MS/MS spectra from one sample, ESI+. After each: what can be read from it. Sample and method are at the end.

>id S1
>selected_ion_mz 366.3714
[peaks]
1) 95.086 [0.76] (C7H11+)
2) 97.101 [0.63] (C7H13+)
3) 100.076 [0.98] (C5H10NO+)
4) 107.084 [0.65] (C8H11+)
5) 109.100 [0.69] (C8H13+)
6) 114.091 [0.85] (C6H12NO+)
7) 121.101 [1.00] (C9H13+)
8) 135.116 [0.87] (C10H15+)
9) 149.132 [0.84] (C11H17+)
10) 366.370 [0.69] (C24H48NO+ precursor)
END
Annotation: Tentatively the lipid FA 24:1 amide (C24H47NO, [M+H]+). Confidence 0.53. RT = 580 s

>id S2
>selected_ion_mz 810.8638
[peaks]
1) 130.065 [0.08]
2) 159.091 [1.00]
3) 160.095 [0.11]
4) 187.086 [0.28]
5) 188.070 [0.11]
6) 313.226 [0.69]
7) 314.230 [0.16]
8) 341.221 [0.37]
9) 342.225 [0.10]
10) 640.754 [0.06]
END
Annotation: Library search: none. No formula scored well. Small ions: 159.091 C10H11N2+, 130.065 C9H8N+. Often a marker: 159.091 (tryptophan immonium); isomers are possible. RT = 299 s

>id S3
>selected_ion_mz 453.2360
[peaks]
1) 118.064 [0.11] (C8H8N+)
2) 144.075 [0.05]
3) 146.098 [0.08]
4) 190.083 [0.10]
5) 192.101 [0.17] (C11H14NO2+)
6) 218.117 [1.00] (C13H16NO2+)
7) 219.120 [0.11]
8) 379.200 [0.43] (C23H27N2O3+ loss of C3H6O2)
9) 380.201 [0.16]
10) 453.241 [0.07] (C26H33N2O5+ precursor)
END
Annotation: Tentatively CCOC(=O)CN1C(=O)C(NC(CCc2ccccc2)C(=O)OCC)CCc2ccccc21 or a related isomer (C26H32N2O5, [M+H]+). Confidence 0.57. RT = 313 s.
Candidates for C26H32N2O5 [M+H]+, with the chance of each: CCOC(=O)CN1C(=O)C(NC(CCc2ccccc2)C(=O)OCC)CCc2ccccc21 (57%); not listed (43%)

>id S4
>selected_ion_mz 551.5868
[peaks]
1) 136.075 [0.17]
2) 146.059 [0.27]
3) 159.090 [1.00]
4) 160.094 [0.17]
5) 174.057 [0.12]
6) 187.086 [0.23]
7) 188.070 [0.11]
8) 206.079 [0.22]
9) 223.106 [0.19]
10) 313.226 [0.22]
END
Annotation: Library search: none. Formula candidates: C36H75N2O+ (43% of fragment height). Small ions: 159.090 C10H11N2+. Often a marker: 159.090 (tryptophan immonium); isomers are possible. RT = 305 s

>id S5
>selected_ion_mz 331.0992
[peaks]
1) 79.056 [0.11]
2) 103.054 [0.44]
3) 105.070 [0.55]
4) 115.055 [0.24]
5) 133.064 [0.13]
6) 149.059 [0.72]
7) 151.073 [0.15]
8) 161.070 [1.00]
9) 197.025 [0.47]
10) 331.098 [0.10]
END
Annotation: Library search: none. No formula scored well. Small ions: 105.070 C8H9+, 103.054 C8H7+. RT = 314 s

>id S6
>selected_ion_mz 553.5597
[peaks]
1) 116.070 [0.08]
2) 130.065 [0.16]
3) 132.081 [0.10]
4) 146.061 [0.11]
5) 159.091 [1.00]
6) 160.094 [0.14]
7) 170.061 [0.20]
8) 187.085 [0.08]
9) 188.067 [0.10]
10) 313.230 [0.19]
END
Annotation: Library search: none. No formula scored well. Small ions: 159.091 C10H11N2+, 132.081 C9H10N+, 130.065 C9H8N+, 116.070 C5H10NO2+. Often a marker: 159.091 (tryptophan immonium), 130.065 (indole methylene); isomers are possible. RT = 301 s

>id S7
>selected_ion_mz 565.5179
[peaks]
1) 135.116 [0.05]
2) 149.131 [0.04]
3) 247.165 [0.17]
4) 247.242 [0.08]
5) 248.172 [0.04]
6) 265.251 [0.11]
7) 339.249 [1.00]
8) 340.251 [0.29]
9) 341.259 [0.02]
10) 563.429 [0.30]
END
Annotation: Best ion formula, uncertain: C36H69O4+. Some main peaks are unassigned, so the spectrum may be mixed. RT = 501 s

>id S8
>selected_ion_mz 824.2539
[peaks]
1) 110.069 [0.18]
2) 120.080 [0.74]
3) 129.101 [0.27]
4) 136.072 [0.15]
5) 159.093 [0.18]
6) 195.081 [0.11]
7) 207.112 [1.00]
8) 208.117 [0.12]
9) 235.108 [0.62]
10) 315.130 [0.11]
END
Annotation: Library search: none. No formula scored well. Small ions: 120.080 C8H10N+. Often a marker: 120.080 (phenylalanine immonium); isomers are possible. RT = 336 s

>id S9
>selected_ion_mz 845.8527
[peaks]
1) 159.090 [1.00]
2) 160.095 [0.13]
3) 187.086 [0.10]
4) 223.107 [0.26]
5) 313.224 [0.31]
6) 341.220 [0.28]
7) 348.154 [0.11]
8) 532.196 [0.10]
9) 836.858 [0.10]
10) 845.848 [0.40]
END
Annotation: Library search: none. No formula scored well. Small ions: 159.090 C10H11N2+. Often a marker: 159.090 (tryptophan immonium); isomers are possible. RT = 305 s

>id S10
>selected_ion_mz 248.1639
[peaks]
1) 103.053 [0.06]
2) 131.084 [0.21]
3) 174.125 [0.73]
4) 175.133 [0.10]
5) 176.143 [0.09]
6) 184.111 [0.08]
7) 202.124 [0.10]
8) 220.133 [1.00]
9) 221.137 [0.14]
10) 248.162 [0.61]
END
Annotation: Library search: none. No formula scored well. Precursor loses C2H4 to 220.133. Small ions: 103.053 C8H7+. RT = 201 s

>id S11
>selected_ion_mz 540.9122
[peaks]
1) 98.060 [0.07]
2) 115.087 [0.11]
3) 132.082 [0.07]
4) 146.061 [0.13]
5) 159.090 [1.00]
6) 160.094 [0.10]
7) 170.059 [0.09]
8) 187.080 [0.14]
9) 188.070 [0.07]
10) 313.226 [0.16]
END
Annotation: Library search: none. No formula scored well. Small ions: 159.090 C10H11N2+, 115.087 C5H11N2O+, 98.060 C5H8NO+. Often a marker: 159.090 (tryptophan immonium); isomers are possible. RT = 300 s

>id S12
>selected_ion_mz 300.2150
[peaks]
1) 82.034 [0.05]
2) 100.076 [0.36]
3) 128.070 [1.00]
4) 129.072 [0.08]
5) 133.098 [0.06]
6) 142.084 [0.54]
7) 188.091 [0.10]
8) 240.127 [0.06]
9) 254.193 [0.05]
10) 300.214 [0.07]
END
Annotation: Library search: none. No formula scored well. Small ions: 128.070 C6H10NO2+, 100.076 C5H10NO+. RT = 271 s

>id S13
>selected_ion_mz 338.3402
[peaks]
1) 95.084 [0.55] (C7H11+)
2) 97.100 [0.57] (C7H13+)
3) 100.076 [0.58] (C5H10NO+)
4) 107.085 [0.63] (C8H11+)
5) 111.080 [0.66] (C7H11O+)
6) 114.091 [0.65] (C6H12NO+)
7) 121.100 [0.73] (C9H13+)
8) 135.116 [1.00] (C10H15+)
9) 149.132 [0.60] (C11H17+)
10) 338.339 [0.65] (C22H44NO+ precursor)
END
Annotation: Composition C22H44NO+; not identified further. A better scan would help confirm this. Confidence 0.91. RT = 544 s

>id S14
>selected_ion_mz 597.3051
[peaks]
1) 98.983 [0.06] (H4O4P+)
2) 121.103 [0.04]
3) 155.010 [0.17] (C3H8O5P+)
4) 161.134 [0.04]
5) 173.020 [0.06] (C3H10O6P+)
6) 184.074 [0.06]
7) 261.027 [0.05]
8) 263.236 [0.12] (C18H31O+)
9) 337.273 [1.00] (C21H37O3+)
10) 338.279 [0.24]
END
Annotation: Tentatively the lipid LPI 18:2 (C27H49O12P, [M+H]+). Confidence 0.65. RT = 364 s

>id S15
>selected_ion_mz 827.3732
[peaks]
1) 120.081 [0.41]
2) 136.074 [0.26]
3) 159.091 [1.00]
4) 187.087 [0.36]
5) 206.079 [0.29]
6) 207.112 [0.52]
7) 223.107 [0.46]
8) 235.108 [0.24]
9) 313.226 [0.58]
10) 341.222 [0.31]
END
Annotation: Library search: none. No formula scored well. Small ions: 120.081 C8H10N+. Often a marker: 120.081 (phenylalanine immonium); isomers are possible. RT = 309 s

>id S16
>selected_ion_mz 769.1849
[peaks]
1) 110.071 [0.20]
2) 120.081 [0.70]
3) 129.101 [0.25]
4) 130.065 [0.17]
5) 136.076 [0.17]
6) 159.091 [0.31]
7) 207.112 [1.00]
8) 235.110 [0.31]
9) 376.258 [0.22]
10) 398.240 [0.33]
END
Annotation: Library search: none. No formula scored well. Small ions: 130.065 C9H8N+, 120.081 C8H10N+. Often a marker: 130.065 (indole methylene), 120.081 (phenylalanine immonium); isomers are possible. RT = 328 s

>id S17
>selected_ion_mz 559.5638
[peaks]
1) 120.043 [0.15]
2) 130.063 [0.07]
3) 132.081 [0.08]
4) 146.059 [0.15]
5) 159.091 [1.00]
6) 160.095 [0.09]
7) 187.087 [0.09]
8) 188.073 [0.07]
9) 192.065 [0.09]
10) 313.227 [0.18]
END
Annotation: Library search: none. No formula scored well. Small ions: 159.091 C10H11N2+, 132.081 C9H10N+. Often a marker: 159.091 (tryptophan immonium); isomers are possible. RT = 297 s

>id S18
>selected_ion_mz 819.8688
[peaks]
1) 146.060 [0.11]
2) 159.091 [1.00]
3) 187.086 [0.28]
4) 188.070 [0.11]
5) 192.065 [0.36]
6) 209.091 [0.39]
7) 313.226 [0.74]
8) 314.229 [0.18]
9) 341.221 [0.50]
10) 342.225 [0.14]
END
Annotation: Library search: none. No formula scored well. Small ions: 159.091 C10H11N2+. Often a marker: 159.091 (tryptophan immonium); isomers are possible. RT = 296 s

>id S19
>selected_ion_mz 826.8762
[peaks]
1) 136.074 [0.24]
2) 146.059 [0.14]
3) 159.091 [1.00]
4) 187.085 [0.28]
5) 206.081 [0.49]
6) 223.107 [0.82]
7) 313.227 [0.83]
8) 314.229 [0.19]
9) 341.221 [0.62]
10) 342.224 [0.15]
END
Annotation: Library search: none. No formula scored well. Small ions: 159.091 C10H11N2+. Often a marker: 159.091 (tryptophan immonium); isomers are possible. RT = 304 s

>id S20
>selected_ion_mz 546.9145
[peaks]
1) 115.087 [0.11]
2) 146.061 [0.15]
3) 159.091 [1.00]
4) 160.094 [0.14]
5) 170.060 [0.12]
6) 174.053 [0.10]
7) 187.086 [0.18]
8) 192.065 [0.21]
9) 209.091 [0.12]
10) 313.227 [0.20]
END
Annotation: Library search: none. No formula scored well. Small ions: 159.091 C10H11N2+, 115.087 C5H11N2O+. Often a marker: 159.091 (tryptophan immonium); isomers are possible. RT = 297 s

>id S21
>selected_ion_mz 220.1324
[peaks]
1) 91.054 [0.06] (C7H7+)
2) 103.054 [0.10] (C8H7+)
3) 115.055 [0.05] (C9H7+)
4) 117.070 [0.06] (C9H9+)
5) 129.070 [0.05] (C10H9+ loss of C3H9NO2)
6) 131.085 [0.19] (C10H11+ loss of C3H7NO2)
7) 174.126 [0.61] (C12H16N+ loss of CH2O2)
8) 175.132 [0.10]
9) 176.143 [0.15] (C12H18N+ loss of CO2)
10) 220.133 [1.00] (C13H18NO2+ precursor)
END
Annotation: [M+H]+ of C13H17NO2; best candidate, uncertain: Pethidinic acid, CN1CCC(C(=O)O)(c2ccccc2)CC1. Confidence 0.63. RT = 64 s.
Candidates for C13H17NO2 [M+H]+, with the chance of each: Pethidinic acid, CN1CCC(C(=O)O)(c2ccccc2)CC1 (63%); (1-methyl-4-phenylpiperidin-4-yl) formate, CN1CCC(OC=O)(c2ccccc2)CC1 (4%); not listed (33%)

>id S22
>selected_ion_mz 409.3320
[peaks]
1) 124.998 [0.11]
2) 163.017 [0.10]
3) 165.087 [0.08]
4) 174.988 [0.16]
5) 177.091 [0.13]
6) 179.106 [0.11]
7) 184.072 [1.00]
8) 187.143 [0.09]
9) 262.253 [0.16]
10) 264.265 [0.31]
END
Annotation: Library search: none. No formula scored well. RT = 511 s

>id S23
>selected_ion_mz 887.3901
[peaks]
1) 120.079 [0.46] (C8H10N+)
2) 129.102 [0.13] (C6H13N2O+)
3) 159.089 [0.25]
4) 201.121 [0.10]
5) 207.111 [1.00] (C9H13N5O+•)
6) 208.112 [0.19]
7) 235.105 [0.36]
8) 244.093 [0.11] (C10H10N7O+)
9) 310.173 [0.26]
10) 355.201 [0.13]
END
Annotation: Best ion formula, uncertain: C44H55N8O12+. Confidence 0.56. RT = 343 s

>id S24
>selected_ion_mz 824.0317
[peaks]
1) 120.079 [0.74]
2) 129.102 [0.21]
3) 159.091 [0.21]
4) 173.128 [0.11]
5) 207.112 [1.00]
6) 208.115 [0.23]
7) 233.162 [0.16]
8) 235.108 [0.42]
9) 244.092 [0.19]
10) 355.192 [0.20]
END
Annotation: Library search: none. No formula scored well. Small ions: 159.091 C10H11N2+, 129.102 C6H13N2O+. Often a marker: 159.091 (tryptophan immonium); isomers are possible. RT = 351 s

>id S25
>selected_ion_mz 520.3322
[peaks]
1) 89.060 [0.26] (C4H9O2+)
2) 131.072 [0.10]
3) 133.084 [1.00] (C6H13O3+)
4) 134.089 [0.12]
5) 175.097 [0.10]
6) 177.113 [0.48] (C8H17O4+)
7) 221.135 [0.12]
8) 459.292 [0.07]
9) 503.301 [0.19] (C22H47O12+ loss of NH3)
10) 504.313 [0.08]
END
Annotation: [M+NH4]+ of C22H46O12; best candidate, uncertain: undecaethylene glycol, OCCOCCOCCOCCOCCOCCOCCOCCOCCOCCOCCO. Another ion of the same compound would help confirm this. Confidence 0.56. RT = 191 s

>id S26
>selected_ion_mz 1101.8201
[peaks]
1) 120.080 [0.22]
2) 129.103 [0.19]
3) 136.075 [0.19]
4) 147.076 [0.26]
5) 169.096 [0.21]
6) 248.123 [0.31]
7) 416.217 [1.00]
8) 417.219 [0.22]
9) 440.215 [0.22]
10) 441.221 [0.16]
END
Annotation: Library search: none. No formula scored well. Small ions: 136.075 C8H10NO+, 120.080 C8H10N+. Often a marker: 136.075 (tyrosine immonium), 120.080 (phenylalanine immonium); isomers are possible. RT = 336 s

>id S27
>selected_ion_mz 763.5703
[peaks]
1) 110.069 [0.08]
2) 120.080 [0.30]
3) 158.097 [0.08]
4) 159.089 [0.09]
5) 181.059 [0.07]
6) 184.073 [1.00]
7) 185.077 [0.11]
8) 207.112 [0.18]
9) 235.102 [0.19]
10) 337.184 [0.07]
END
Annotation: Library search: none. No formula scored well. Small ions: 120.080 C8H10N+. Often a marker: 120.080 (phenylalanine immonium); isomers are possible. RT = 352 s

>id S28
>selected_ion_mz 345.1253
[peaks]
1) 109.008 [0.06]
2) 110.075 [0.04]
3) 121.083 [0.04]
4) 150.036 [0.50] (C8H8NS+)
5) 178.032 [1.00] (C9H8NOS+)
6) 179.036 [0.13]
7) 192.100 [0.04]
8) 199.025 [0.03]
9) 207.059 [0.04] (C10H11N2OS+)
10) 220.089 [0.05]
END
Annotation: Likely CNCCN1C(=O)C(O)C(c2ccc(O)cc2)Sc2ccccc21 (C18H20N2O3S, [M+H]+). Likely class: Benzothiazepines. Confidence 0.71. RT = 199 s.
Candidates for C18H20N2O3S [M+H]+, with the chance of each: CNCCN1C(=O)C(O)C(c2ccc(O)cc2)Sc2ccccc21 (71%); not listed (29%)

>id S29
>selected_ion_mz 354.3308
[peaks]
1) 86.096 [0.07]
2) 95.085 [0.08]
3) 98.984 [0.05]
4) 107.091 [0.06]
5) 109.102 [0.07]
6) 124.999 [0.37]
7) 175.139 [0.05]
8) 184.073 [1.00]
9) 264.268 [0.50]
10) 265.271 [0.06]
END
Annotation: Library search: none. No formula scored well. Small ions: 109.102 C8H13+, 95.085 C7H11+, 86.096 C5H12N+. RT = 483 s

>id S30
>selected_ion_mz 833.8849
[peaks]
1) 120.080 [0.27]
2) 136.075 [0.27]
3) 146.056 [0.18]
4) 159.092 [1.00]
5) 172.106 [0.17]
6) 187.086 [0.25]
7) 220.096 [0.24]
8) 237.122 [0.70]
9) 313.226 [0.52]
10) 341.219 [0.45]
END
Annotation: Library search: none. No formula scored well. Small ions: 120.080 C8H10N+. Often a marker: 120.080 (phenylalanine immonium); isomers are possible. RT = 311 s

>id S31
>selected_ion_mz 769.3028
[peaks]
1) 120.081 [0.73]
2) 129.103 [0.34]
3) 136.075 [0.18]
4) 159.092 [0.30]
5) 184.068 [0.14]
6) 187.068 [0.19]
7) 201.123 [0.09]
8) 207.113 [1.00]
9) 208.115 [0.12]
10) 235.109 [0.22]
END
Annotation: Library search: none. No formula scored well. Small ions: 120.081 C8H10N+. Often a marker: 120.081 (phenylalanine immonium); isomers are possible. RT = 346 s

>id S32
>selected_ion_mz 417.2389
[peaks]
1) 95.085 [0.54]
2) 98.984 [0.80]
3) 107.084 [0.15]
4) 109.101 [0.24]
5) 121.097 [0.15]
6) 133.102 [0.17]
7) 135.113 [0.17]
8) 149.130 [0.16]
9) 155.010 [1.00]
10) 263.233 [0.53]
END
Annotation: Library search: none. No formula scored well. Small ions: 109.101 C8H13+, 107.084 C8H11+, 95.085 C7H11+. RT = 421 s

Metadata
Organism: Homo sapiens
MS platform: maXis
Sample metadata: material: plasma
Dataset: S aureus infection biomarkers
Accession: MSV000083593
